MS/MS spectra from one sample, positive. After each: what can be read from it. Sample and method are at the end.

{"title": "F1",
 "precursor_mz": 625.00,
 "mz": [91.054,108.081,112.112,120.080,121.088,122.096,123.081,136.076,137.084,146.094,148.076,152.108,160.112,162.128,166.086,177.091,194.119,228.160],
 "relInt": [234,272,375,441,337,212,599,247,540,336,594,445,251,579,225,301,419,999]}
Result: Likely inorganic or metal-containing ion. This scan alone may not settle the call. It comes off at 2.6 min.

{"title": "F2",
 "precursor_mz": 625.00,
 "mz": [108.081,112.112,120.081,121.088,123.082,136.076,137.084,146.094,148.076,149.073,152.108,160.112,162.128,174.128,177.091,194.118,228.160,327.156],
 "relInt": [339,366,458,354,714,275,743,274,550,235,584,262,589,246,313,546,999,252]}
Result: Likely inorganic or metal-containing ion. This scan alone may not settle the call. It comes off at 2.6 min.

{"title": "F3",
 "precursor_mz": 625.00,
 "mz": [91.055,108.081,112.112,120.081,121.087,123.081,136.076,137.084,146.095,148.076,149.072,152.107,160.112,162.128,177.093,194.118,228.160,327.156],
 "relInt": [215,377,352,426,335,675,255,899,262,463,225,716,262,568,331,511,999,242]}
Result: Likely inorganic or metal-containing ion. This scan alone may not settle the call. It comes off at 2.6 min.

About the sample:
Source given for the study: cover crops
Preparation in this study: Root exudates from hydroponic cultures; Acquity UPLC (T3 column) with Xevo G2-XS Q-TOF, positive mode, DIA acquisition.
Material: root exudate
Setting: hydroponic
Method: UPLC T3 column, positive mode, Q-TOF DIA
Study: CoverCrop RootExudates LCMS/MS DIA
Keywords: cover crops, root exudates
